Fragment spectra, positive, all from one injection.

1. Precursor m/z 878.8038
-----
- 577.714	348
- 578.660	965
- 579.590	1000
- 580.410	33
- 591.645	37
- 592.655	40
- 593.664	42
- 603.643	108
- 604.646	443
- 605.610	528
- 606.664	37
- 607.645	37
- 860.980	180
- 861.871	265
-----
The ion is C55H106NO6+. The selected precursor is its M+2 isotope peak. Retention time: 1703 s.

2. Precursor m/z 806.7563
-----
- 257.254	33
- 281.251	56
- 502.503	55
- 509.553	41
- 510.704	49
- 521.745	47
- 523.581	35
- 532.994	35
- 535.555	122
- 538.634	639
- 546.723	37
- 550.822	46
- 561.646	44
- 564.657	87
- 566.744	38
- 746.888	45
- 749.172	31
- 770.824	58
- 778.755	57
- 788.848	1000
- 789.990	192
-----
Best ion formula, uncertain: C51H100NO5+. Retention time: 1693 s.

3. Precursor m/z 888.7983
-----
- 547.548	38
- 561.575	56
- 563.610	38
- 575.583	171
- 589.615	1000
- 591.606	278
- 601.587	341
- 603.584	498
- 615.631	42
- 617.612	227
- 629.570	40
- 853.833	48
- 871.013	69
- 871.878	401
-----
Best ion formula, uncertain: C56H106NO6+. Retention time: 1686 s.

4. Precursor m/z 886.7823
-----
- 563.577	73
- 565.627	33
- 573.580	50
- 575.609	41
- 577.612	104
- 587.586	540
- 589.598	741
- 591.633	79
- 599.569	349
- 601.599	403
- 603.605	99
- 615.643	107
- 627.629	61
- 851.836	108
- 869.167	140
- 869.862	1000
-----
Best ion formula, uncertain: C56H104NO6+. Retention time: 1662 s.

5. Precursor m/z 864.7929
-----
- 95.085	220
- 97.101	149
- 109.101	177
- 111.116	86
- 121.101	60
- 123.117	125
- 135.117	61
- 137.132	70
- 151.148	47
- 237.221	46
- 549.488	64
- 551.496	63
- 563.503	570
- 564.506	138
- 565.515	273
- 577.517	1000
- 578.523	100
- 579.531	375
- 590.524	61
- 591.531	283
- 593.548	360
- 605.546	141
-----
Small ions: 137.132 C10H17+, 135.117 C10H15+, 123.117 C9H15+, 121.101 C9H13+, 111.116 C8H15+, 109.101 C8H13+, 97.101 C7H13+, 95.085 C7H11+. Retention time: 1697 s.

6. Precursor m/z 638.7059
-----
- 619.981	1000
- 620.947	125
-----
Likely inorganic or metal-containing ion. This scan alone may not settle the call. Estimated probability 0.78. Retention time: 1674 s.

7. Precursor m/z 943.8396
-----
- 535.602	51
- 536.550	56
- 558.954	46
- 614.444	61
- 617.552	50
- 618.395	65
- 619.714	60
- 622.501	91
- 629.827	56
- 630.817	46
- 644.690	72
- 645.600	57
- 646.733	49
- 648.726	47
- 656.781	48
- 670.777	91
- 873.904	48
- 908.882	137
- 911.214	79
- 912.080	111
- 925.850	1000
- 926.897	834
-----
Best ion formula, uncertain: C59H111N2O6+. Another ion of the same compound would help confirm this. Retention time: 1704 s.

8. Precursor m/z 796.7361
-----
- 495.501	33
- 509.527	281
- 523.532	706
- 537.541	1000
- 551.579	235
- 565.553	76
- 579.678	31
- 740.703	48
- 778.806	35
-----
The ion is C49H98NO6+. Retention time: 1662 s.

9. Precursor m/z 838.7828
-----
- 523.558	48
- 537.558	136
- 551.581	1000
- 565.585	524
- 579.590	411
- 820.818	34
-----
Best ion formula, uncertain: C52H104NO6+. Retention time: 1701 s.

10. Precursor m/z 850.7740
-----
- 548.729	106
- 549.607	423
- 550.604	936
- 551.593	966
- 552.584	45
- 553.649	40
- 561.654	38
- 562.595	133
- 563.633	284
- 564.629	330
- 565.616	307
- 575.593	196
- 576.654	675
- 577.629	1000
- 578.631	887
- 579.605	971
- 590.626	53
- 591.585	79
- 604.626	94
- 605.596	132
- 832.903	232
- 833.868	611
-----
Best ion formula, uncertain: C53H102NO6+. The selected precursor is its M+2 isotope peak. Retention time: 1672 s.

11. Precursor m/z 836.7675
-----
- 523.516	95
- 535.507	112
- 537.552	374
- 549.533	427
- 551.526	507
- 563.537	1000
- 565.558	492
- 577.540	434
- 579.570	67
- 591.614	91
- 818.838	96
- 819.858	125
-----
Best ion formula, uncertain: C52H102NO6+. Estimated probability 0.75. Retention time: 1696 s.
Peak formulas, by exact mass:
535.507 C35H67O3+
563.537 C37H71O3+
579.570 C38H75O3+

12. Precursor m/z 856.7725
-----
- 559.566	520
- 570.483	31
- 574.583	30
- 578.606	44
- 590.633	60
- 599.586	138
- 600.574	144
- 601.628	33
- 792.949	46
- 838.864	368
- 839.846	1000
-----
Best ion formula, uncertain: C55H102NO5+. This scan alone may not settle the call. Retention time: 1666 s.

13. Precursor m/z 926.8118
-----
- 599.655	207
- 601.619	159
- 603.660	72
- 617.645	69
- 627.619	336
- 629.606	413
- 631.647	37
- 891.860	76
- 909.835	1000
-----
Best ion formula, uncertain: C59H108NO6+. This scan alone may not settle the call. Retention time: 1680 s.

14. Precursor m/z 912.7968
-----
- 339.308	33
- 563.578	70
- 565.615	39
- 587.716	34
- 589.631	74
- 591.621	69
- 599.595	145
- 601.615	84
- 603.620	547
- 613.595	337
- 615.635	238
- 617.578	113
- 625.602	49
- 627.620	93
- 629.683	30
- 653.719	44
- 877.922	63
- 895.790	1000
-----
Best ion formula, uncertain: C58H106NO6+. This scan alone may not settle the call. Retention time: 1668 s.

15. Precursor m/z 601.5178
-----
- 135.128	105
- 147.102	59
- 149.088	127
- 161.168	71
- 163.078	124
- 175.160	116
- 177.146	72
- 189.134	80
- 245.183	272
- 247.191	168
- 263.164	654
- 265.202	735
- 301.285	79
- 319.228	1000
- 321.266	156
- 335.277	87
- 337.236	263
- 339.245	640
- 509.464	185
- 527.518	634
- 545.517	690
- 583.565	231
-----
Best ion formula, uncertain: C39H69O4+. Retention time: 1684 s.

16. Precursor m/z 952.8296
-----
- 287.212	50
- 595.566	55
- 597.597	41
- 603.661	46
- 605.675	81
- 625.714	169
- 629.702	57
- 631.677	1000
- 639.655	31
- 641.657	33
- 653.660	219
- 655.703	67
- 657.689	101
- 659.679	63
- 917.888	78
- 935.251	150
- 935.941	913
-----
Best ion formula, uncertain: C61H110NO6+. Retention time: 1697 s.

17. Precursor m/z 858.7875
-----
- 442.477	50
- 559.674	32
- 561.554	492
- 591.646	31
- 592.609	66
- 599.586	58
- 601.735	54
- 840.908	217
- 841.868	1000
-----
Best ion formula, uncertain: C55H104NO5+. This scan alone may not settle the call. Much of the strong signal is not assigned to this ion. Retention time: 1699 s.

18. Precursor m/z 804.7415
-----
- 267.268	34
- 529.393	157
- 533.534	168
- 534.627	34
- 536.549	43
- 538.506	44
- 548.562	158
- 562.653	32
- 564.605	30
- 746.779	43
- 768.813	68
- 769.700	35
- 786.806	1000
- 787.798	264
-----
Best ion formula, uncertain: C51H98NO5+. Another ion of the same compound would help confirm this. Retention time: 1661 s.

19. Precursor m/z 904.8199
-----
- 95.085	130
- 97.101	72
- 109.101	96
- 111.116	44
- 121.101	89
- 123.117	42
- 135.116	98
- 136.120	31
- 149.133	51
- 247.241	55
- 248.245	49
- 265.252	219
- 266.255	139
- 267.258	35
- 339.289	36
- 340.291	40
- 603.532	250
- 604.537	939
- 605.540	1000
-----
The ion is C57H108NO6+. The selected precursor is its M+2 isotope peak. Retention time: 1702 s.

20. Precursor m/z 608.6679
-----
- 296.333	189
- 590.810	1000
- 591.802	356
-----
Best ion formula, uncertain: C41H86NO+. Retention time: 1676 s.

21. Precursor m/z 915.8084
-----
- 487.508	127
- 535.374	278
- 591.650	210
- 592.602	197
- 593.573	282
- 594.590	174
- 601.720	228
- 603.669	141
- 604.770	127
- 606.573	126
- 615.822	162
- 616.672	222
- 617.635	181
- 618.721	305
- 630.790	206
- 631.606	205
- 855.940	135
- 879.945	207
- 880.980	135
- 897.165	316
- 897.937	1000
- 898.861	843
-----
Best ion formula, uncertain: C57H107N2O6+. Another ion of the same compound would help confirm this. Retention time: 1680 s.

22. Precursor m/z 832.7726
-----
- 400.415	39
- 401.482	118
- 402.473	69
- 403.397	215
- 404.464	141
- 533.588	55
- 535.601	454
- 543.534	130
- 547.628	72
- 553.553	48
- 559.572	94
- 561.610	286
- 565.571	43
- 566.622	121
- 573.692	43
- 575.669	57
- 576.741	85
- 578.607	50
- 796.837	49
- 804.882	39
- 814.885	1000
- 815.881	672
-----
Best ion formula, uncertain: C53H102NO5+. This scan alone may not settle the call. Retention time: 1695 s.

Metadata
Source given for the study: soil microbial community
Mass spectrometer: LTQ Orbitrap Velos Pro
Preparation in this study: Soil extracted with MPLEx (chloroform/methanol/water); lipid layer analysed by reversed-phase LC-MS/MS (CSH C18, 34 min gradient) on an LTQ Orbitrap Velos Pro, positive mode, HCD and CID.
Sample metadata: material: arid grassland soil; treatment: rewetting with water to 19% gravimetric water; method: LC-MS/MS positive mode, reversed-phase lipidomics; time: 180 min after wet-up
Dataset: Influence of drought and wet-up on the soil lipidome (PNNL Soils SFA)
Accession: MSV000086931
